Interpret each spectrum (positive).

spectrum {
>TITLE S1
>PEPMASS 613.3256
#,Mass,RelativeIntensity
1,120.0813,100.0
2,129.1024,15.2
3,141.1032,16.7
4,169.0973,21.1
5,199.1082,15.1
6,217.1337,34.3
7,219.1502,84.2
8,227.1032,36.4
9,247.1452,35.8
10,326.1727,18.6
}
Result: Fragments with one fitting formula: 141.1032 C7H13N2O+. Retention time: 4.3 min.

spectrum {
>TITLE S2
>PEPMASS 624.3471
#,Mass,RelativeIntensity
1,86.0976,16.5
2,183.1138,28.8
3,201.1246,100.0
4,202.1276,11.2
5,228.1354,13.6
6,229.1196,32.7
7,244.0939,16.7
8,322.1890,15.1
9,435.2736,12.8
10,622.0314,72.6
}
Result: Unassigned. Retention time: 4.4 min.

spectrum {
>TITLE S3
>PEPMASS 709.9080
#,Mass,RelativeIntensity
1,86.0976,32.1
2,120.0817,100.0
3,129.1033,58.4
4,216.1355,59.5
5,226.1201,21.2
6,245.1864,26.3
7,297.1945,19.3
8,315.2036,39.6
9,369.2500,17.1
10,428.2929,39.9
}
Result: Not annotated. Retention time: 4.6 min.

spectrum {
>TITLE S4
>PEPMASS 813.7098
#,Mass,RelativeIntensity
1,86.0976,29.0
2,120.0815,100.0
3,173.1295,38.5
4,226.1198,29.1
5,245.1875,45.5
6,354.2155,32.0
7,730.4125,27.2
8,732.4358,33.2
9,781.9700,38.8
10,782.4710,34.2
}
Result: No confident match or formula. Retention time: 4.6 min.

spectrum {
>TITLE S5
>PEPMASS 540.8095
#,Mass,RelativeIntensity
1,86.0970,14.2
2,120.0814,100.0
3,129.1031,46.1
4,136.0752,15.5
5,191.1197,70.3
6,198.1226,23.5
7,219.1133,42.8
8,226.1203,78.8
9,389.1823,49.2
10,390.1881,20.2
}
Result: Fragments with one fitting formula: 86.0970 C5H12N+. Retention time: 4.1 min.

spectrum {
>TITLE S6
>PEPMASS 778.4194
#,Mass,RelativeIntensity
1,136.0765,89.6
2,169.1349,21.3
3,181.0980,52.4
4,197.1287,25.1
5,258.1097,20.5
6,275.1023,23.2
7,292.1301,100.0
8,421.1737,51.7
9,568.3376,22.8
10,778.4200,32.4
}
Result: Fragments with one fitting formula: 169.1349 C9H17N2O+, 136.0765 C8H10NO+. Retention time: 4.3 min.

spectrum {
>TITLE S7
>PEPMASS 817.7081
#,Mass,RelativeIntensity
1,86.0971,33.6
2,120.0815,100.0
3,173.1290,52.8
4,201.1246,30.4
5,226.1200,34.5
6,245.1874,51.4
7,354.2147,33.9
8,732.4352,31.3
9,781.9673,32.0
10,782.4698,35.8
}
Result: Fragments with one fitting formula: 173.1290 C8H17N2O2+, 86.0971 C5H12N+. Retention time: 4.4 min.

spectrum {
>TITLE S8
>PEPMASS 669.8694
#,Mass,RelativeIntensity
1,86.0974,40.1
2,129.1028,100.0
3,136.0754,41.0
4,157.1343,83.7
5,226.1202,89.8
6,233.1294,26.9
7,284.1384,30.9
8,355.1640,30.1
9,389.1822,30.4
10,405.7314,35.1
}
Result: Fragments with one fitting formula: 157.1343 C8H17N2O+, 86.0974 C5H12N+. Retention time: 4.5 min.

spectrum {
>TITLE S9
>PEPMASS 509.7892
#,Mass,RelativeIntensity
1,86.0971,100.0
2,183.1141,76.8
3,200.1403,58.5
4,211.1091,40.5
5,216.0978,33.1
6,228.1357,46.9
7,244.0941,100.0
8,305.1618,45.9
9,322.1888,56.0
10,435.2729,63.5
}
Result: Fragments with one fitting formula: 86.0971 C5H12N+. Retention time: 4.2 min.

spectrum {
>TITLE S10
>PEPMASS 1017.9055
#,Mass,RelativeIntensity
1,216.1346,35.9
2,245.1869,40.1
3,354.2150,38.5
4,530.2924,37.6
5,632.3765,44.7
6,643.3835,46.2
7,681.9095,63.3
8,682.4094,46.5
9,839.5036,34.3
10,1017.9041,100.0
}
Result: Not annotated. Retention time: 4.5 min.

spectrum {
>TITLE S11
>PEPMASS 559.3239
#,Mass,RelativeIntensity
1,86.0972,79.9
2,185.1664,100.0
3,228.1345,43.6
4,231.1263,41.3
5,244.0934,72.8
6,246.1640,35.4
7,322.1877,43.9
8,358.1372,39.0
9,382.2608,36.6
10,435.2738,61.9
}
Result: Fragments with one fitting formula: 86.0972 C5H12N+. Retention time: 4.3 min.

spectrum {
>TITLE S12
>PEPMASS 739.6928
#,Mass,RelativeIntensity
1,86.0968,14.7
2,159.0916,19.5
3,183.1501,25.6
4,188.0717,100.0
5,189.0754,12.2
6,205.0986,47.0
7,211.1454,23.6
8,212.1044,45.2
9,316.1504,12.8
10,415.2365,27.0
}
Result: Fragments with one fitting formula: 159.0916 C10H11N2+, 86.0968 C5H12N+. Retention time: 4.4 min.

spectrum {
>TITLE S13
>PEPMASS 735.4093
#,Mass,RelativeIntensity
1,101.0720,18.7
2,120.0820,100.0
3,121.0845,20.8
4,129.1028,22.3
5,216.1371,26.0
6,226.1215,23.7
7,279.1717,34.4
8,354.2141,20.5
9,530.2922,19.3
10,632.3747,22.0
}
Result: Fragments with one fitting formula: 101.0720 C4H9N2O+. Retention time: 4.4 min.

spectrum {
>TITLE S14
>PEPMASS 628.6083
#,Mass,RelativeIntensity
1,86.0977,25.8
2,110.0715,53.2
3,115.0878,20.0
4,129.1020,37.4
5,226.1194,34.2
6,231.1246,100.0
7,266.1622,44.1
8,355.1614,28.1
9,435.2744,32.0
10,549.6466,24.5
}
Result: Fragments with one fitting formula: 110.0715 C5H8N3+. Retention time: 4.2 min.

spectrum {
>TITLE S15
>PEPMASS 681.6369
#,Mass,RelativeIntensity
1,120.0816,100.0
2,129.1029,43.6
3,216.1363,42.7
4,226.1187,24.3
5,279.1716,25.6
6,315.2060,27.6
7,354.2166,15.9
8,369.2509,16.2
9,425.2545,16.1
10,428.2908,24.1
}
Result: No confident match or formula. Retention time: 4.4 min.

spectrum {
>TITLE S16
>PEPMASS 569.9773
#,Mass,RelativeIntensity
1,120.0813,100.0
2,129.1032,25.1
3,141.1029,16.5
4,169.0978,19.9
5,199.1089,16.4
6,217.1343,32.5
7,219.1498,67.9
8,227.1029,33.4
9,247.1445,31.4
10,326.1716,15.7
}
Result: Fragments with one fitting formula: 169.0978 C8H13N2O2+, 141.1029 C7H13N2O+. Retention time: 4.3 min.

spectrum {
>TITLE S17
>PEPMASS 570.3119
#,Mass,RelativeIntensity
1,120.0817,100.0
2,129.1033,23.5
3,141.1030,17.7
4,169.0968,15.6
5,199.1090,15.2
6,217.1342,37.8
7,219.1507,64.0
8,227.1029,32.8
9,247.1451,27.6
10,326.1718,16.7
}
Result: Fragments with one fitting formula: 141.1030 C7H13N2O+. Retention time: 4.3 min.

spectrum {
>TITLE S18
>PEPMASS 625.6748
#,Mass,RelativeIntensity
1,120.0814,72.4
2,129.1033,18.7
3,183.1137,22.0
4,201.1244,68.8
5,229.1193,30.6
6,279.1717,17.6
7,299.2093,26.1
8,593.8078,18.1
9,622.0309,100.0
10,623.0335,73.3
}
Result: Unassigned. Retention time: 4.4 min.

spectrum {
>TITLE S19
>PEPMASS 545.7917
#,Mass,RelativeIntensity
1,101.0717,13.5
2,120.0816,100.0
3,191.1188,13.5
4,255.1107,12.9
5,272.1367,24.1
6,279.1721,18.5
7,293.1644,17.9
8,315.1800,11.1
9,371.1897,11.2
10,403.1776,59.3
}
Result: Fragments with one fitting formula: 101.0717 C4H9N2O+. Retention time: 4.4 min.

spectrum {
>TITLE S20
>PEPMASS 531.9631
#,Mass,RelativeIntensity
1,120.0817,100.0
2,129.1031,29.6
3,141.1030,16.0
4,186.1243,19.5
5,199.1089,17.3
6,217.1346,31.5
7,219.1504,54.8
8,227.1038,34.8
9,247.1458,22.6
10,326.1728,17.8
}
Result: Fragments with one fitting formula: 141.1030 C7H13N2O+. Retention time: 4.4 min.

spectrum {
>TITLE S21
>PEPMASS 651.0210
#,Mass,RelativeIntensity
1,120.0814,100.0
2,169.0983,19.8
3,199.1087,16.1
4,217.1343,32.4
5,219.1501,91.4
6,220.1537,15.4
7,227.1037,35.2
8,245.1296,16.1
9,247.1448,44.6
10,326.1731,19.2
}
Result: No annotation. Retention time: 4.5 min.

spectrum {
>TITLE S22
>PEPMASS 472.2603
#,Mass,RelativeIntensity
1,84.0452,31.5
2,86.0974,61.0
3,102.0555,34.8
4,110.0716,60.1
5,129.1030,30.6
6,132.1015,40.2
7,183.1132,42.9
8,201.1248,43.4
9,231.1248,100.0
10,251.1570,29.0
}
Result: Fragments with one fitting formula: 102.0555 C4H8NO2+, 86.0974 C5H12N+, 84.0452 C4H6NO+. Retention time: 4.1 min.

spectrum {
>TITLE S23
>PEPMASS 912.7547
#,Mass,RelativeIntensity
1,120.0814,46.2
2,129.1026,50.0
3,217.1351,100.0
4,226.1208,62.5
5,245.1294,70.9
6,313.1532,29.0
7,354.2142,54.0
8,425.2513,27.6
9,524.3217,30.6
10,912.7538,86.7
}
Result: No confident match or formula. Retention time: 4.3 min.

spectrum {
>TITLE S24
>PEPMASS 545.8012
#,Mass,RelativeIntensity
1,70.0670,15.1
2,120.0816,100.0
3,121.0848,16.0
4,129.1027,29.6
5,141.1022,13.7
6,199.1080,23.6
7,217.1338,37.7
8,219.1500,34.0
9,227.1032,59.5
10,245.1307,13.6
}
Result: No confident match or formula. Retention time: 4.2 min.

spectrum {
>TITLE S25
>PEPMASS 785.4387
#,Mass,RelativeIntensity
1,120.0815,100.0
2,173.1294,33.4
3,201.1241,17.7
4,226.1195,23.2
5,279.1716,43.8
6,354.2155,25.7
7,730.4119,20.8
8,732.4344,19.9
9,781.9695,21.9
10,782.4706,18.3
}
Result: No annotation. Retention time: 4.4 min.

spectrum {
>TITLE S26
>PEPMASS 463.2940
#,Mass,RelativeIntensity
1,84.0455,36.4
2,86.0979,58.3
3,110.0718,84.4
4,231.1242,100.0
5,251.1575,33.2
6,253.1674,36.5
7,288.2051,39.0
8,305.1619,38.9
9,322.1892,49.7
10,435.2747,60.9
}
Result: Fragments with one fitting formula: 84.0455 C4H6NO+. Retention time: 4.4 min.

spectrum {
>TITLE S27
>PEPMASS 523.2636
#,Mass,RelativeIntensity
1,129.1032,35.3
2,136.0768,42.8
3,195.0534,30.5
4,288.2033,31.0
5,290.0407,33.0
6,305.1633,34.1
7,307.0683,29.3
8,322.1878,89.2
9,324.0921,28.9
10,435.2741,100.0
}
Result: Fragments with one fitting formula: 136.0768 C8H10NO+. Retention time: 4.2 min.

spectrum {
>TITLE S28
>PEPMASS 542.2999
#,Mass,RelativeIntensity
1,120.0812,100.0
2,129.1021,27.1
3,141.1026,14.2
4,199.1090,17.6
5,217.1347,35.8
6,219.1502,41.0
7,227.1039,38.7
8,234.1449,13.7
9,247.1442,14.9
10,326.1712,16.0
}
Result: Fragments with one fitting formula: 141.1026 C7H13N2O+. Retention time: 4.2 min.

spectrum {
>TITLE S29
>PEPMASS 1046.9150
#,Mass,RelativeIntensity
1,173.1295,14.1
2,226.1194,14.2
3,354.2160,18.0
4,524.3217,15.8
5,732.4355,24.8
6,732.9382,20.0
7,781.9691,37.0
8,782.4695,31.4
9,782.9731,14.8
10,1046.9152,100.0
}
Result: No annotation. Retention time: 4.4 min.

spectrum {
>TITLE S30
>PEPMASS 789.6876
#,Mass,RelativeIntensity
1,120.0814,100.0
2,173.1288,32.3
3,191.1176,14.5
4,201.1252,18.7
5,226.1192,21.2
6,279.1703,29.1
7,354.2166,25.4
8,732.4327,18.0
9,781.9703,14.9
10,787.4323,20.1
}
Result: Not annotated. Retention time: 4.2 min.

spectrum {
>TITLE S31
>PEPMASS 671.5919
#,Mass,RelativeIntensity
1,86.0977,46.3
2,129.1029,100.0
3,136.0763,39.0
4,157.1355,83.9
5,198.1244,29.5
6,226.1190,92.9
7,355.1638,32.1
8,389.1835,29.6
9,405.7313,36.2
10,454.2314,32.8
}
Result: Fragments with one fitting formula: 136.0763 C8H10NO+. Retention time: 4.5 min.

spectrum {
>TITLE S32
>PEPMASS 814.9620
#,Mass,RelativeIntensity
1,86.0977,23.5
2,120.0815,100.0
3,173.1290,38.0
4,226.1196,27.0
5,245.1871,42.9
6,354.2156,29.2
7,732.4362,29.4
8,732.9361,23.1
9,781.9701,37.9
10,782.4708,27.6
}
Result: Fragments with one fitting formula: 173.1290 C8H17N2O2+. Retention time: 4.6 min.

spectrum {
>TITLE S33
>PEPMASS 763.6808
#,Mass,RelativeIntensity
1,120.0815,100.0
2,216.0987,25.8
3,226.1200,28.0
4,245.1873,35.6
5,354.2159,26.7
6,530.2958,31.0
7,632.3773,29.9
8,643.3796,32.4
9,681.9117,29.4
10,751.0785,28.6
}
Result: Unassigned. Retention time: 4.5 min.

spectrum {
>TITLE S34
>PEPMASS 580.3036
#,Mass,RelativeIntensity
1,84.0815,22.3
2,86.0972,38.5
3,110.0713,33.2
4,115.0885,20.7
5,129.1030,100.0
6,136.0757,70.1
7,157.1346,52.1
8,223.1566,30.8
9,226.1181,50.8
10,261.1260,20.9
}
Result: Fragments with one fitting formula: 157.1346 C8H17N2O+, 110.0713 C5H8N3+, 86.0972 C5H12N+, 84.0815 C5H10N+. Retention time: 4.2 min.

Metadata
Source given for the study: food metagenome
Mass spectrometer: maXis
Study design: Food and beverage samples from Italy, including plants, insects, dairy and processed foods, were profiled by untargeted LC-MS/MS after ethanol-water extraction. The design is a survey of many food types, with no treatment groups.
Method: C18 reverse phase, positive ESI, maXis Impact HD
Material: squaqquerello cheese
Food source: complex
Extract: ethanol-water (19:1)
Title: GFOP - Food - Italy - Italy plate2
Repository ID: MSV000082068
